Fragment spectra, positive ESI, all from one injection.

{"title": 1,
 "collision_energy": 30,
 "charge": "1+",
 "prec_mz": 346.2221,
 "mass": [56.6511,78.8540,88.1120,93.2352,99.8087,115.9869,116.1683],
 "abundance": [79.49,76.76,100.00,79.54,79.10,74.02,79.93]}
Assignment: Tentative composition C17H32NO6+. Another ion of the same compound would help confirm this. Some main peaks are unassigned, so the spectrum may be mixed. Observed at 26.5 min.

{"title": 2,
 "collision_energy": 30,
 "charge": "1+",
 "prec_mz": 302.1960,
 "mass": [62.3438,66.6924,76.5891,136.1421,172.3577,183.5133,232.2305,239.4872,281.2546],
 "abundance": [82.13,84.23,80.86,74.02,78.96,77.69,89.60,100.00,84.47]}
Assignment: Tentative composition C15H28NO5+. This scan alone may not settle the call. Some main peaks are unassigned, so the spectrum may be mixed. Observed at 26.5 min.

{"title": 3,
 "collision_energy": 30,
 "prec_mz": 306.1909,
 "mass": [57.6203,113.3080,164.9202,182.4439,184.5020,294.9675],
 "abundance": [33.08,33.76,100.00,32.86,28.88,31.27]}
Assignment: Tentative composition C14H28NO6+. This scan alone may not settle the call. Some main peaks are unassigned, so the spectrum may be mixed. Observed at 26.5 min.

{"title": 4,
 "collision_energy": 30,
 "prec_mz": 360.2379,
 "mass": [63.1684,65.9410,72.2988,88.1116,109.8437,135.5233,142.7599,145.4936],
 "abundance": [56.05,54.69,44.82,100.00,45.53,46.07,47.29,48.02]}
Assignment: Tentative composition C18H34NO6+. Some main peaks are unassigned, so the spectrum may be mixed. Observed at 26.5 min.

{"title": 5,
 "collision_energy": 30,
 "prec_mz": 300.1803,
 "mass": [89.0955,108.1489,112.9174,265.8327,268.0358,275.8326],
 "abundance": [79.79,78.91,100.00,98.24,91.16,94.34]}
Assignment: Tentative composition C15H26NO5+. Some main peaks are unassigned, so the spectrum may be mixed. Observed at 26.5 min.

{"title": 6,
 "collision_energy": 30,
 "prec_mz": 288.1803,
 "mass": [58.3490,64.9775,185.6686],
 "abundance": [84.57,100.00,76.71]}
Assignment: Tentative composition C14H26NO5+. This scan alone may not settle the call. Some main peaks are unassigned, so the spectrum may be mixed. Observed at 26.5 min.

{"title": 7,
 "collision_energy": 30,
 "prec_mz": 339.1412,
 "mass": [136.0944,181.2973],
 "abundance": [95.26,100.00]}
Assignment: Composition C15H24NaO7+; not identified further. Another ion of the same compound would help confirm this. Some main peaks are unassigned, so the spectrum may be mixed. Observed at 26.6 min.

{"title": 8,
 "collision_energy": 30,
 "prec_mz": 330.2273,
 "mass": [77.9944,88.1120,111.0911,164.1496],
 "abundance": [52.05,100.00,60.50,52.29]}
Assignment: Composition C17H32NO5+; not identified further. This scan alone may not settle the call. (p = 0.95) The spectrum may be mixed. Observed at 26.6 min.
Fragment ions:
88.1120 C5H14N+
Ranked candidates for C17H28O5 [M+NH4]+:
Arteether, CCOC1OC2OC3(C)CCC4C(C)CCC(C1C)C24OO3 0.28
none of these 0.72

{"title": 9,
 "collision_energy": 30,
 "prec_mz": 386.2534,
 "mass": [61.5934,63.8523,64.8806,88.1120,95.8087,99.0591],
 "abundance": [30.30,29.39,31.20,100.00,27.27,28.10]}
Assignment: Tentative composition C20H36NO6+. This scan alone may not settle the call. Some main peaks are unassigned, so the spectrum may be mixed. The spectrum may be mixed. Observed at 26.6 min.

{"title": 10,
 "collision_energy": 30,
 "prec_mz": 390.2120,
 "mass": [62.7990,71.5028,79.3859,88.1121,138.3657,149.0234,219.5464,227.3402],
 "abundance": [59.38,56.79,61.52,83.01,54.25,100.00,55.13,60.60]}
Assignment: Tentative composition C18H32NO8+. This scan alone may not settle the call. Some main peaks are unassigned, so the spectrum may be mixed. The spectrum may be mixed. Observed at 26.6 min.

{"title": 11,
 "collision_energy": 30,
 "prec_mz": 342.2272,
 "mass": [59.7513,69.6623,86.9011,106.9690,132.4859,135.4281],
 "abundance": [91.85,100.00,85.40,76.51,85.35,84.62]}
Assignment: Tentative composition C18H32NO5+. This scan alone may not settle the call. Some main peaks are unassigned, so the spectrum may be mixed. The spectrum may be mixed. Observed at 26.6 min.

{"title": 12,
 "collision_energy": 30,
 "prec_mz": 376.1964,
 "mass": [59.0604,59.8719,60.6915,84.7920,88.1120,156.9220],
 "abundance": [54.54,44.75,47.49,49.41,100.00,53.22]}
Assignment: Tentative composition C17H30NO8+. This scan alone may not settle the call. Some main peaks are unassigned, so the spectrum may be mixed. The spectrum may be mixed. Observed at 26.6 min.

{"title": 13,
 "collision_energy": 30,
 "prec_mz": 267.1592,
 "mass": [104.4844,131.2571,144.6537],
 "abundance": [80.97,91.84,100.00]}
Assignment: Tentative composition C15H23O4+. This scan alone may not settle the call. The spectrum may be mixed. Observed at 26.6 min.

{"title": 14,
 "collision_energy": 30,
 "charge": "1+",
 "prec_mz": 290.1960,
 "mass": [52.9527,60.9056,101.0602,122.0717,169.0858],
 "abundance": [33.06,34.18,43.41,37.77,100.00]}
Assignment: Tentative composition C14H28NO5+. Another ion of the same compound would help confirm this. Some main peaks are unassigned, so the spectrum may be mixed. Observed at 26.6 min.

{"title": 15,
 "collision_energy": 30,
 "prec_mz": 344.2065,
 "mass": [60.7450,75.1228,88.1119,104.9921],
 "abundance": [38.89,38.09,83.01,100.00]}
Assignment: Tentative composition C17H30NO6+. This scan alone may not settle the call. Some main peaks are unassigned, so the spectrum may be mixed. Observed at 26.6 min.

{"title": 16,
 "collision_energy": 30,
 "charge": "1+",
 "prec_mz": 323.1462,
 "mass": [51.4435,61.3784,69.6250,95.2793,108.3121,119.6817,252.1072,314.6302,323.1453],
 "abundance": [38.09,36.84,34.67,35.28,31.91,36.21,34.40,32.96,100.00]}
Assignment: Composition C15H24NaO6+; not identified further. Another ion of the same compound would help confirm this. Some main peaks are unassigned, so the spectrum may be mixed. Observed at 26.6 min.

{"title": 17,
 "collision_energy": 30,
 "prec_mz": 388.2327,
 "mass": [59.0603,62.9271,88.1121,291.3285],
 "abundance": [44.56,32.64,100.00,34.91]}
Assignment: Tentative composition C19H34NO7+. Another ion of the same compound would help confirm this. Some main peaks are unassigned, so the spectrum may be mixed. The spectrum may be mixed. Observed at 26.6 min.

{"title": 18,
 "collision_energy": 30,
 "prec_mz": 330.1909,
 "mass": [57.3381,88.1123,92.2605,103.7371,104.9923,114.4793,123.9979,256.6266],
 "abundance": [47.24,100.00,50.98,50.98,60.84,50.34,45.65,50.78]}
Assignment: Tentative composition C16H28NO6+. This scan alone may not settle the call. Some main peaks are unassigned, so the spectrum may be mixed. The spectrum may be mixed. Observed at 26.6 min.

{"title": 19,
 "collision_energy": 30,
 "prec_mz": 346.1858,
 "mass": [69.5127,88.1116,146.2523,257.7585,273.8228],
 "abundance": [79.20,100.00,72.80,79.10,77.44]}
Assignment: Tentative composition C16H28NO7+. This scan alone may not settle the call. Some main peaks are unassigned, so the spectrum may be mixed. The spectrum may be mixed. Observed at 26.6 min.

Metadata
Instrument: Thermo Orbitrap ID-X Tribrid
Run type: pooled QC
Method: positive mode lipidomics, C18
Run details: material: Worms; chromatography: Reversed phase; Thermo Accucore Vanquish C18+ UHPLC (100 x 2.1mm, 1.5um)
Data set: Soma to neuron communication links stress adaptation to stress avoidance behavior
